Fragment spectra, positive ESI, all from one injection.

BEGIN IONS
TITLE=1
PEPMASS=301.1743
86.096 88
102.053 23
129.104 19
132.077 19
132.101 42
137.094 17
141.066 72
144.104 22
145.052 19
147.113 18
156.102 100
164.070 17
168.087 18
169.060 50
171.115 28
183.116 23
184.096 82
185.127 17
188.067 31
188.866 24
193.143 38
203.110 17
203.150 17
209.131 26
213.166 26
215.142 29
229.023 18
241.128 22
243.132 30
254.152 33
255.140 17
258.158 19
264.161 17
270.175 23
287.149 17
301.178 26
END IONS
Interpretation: Tentative composition C14H25N2O5+. This spectrum alone may not be enough to confirm it. RT = 2.3 min.
Assigned peaks: 86.096: C5H12N+; 132.101: C6H14NO2+; 141.066: C6H9N2O2+; 145.052: C9H7NO+•; 147.113: C6H15N2O2+; 156.102: C8H14NO2+; 164.070: C9H10NO2+; 168.087: C5H14NO5+; 169.060: C7H9N2O3+; 184.096: C9H14NO3+; 185.127: C9H17N2O2+; 193.143: C9H21O4+; 243.132: C11H19N2O4+ (loss of C3H6O); 301.178: C14H25N2O5+ (precursor)

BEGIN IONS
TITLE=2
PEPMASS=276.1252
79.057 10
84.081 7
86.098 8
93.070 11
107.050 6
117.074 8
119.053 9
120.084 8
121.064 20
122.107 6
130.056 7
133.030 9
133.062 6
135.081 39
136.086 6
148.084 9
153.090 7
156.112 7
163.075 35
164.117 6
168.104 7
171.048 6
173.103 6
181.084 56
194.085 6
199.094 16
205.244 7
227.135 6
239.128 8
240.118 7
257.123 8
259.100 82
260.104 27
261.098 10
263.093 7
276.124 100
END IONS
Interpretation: Mass differences fit NH3 to 259.100. Candidate ion formulas, none certain: C12H22NO4S+, score 0.90. If C12H22NO4S+: peaks explained: 259.100 C12H19O4S+, 194.085 C7H16NO3S+, 181.084 C10H13O3+, 171.048 C8H11O2S+, 163.075 C10H11O2+, 135.081 C9H11O+, 121.064 C8H9O+, 119.053 C5H11OS+, 117.074 C6H13S+, 93.070 C7H9+. RT = 2.3 min

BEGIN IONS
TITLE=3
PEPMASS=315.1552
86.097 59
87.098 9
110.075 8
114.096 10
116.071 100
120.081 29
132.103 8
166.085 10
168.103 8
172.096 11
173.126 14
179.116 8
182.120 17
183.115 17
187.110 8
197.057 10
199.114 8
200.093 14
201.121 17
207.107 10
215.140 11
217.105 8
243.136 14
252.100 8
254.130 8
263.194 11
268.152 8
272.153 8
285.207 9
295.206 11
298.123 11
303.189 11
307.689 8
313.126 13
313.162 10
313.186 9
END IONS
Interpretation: Tentative composition C14H23N2O6+. RT = 2.3 min

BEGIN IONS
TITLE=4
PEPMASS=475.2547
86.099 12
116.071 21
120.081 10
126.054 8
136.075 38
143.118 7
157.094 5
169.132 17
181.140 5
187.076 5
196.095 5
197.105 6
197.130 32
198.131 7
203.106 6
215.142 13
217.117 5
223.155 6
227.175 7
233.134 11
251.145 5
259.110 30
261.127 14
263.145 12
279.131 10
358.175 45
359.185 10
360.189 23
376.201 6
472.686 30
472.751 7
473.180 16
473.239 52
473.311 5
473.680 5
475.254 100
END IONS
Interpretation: Ion C24H35N4O6+, likely [M+H]+ of C24H34N4O6; structure open. A better scan would help confirm this. RT = 2.3 min.
Ranked candidates for C24H34N4O6 [M+H]+: CC(C)C(N)C(=O)N1CCCC1C(=O)NC(Cc1ccc(O)cc1)C(=O)N1CCCC1C(=O)O (in silico) 0.07; CC(C)C(NC(=O)C1CCCN1C(=O)C(N)Cc1ccc(O)cc1)C(=O)N1CCCC1C(=O)O (in silico) 0.03; not listed 0.90
Assigned peaks: 116.071: C5H10NO2+; 120.081: C8H10N+; 126.054: C6H8NO2+; 136.075: C8H10NO+; 143.118: C7H15N2O+; 169.132: C9H17N2O+; 196.095: C10H14NO3+; 197.105: C10H15NO3+•; 203.106: C13H15O2+; 215.142: C15H19O+; 217.117: C9H17N2O4+; 227.175: C12H23N2O2+; 261.127: C19H17O+; 279.131: C9H19N4O6+; 358.175: C19H24N3O4+; 360.189: C19H26N3O4+; 376.201: C23H26N3O2+ (loss of CH9NO4); 475.254: C24H35N4O6+ (precursor)

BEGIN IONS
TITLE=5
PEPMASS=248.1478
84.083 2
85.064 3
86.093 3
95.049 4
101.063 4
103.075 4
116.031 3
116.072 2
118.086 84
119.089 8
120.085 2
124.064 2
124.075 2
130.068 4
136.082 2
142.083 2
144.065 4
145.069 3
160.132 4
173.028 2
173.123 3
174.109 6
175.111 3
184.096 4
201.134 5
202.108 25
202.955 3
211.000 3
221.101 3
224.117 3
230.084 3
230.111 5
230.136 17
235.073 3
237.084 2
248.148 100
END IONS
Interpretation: Tentative composition C11H22NO5+. A better scan would help confirm this. RT = 2.4 min.
Assigned peaks: 95.049: C6H7O+; 103.075: C5H11O2+; 118.086: C5H12NO2+; 144.065: C6H10NO3+; 160.132: C8H18NO2+ (loss of C3H4O3); 184.096: C9H14NO3+ (loss of C2H8O2); 202.108: C9H16NO4+ (loss of C2H6O); 248.148: C11H22NO5+ (precursor)

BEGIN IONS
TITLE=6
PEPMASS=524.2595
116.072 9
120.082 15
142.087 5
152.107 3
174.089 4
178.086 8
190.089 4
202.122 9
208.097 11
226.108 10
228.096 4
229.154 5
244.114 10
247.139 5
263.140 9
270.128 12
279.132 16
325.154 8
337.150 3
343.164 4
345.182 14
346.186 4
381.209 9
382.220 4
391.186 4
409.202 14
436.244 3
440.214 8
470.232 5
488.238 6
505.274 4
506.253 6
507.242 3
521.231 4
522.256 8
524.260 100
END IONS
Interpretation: Mass differences fit 2 H2O to 488.238. Low-mass fragments fit 152.107 C9H14NO+, 120.082 C8H10N+. RT = 2.4 min

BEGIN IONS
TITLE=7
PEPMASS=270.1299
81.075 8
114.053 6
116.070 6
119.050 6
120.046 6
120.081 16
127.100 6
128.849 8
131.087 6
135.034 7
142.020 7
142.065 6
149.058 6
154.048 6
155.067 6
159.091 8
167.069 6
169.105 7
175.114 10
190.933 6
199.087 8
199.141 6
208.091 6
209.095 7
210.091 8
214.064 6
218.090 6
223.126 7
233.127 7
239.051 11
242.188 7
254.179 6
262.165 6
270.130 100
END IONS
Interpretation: Tentative composition C11H21NNaO5+. Another ion of the same compound would help confirm this. RT = 2.5 min

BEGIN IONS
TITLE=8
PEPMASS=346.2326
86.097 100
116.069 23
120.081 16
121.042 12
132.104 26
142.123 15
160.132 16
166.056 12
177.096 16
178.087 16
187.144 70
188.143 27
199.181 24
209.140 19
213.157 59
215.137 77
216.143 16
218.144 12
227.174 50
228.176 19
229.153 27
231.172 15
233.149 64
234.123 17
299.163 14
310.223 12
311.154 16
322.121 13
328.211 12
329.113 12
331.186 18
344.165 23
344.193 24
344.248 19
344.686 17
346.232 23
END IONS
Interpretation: Composition C16H32N3O5+; not identified further. A better scan would help confirm this. RT = 2.6 min

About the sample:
Sample origin: Mus musculus
MS platform: maXis
Preparation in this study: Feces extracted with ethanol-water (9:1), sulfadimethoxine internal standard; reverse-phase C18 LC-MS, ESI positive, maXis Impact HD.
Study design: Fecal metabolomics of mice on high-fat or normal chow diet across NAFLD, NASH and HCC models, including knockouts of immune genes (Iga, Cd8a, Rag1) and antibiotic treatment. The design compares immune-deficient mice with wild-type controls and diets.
Strain: FVB
Antibiotics: none
Time: 5 months
Health: NASH driven HCC, TGFbrko
Extract: ethanol-water (9:1)
Material: feces
Method: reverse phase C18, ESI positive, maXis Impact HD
Treatment: high-fat diet
Data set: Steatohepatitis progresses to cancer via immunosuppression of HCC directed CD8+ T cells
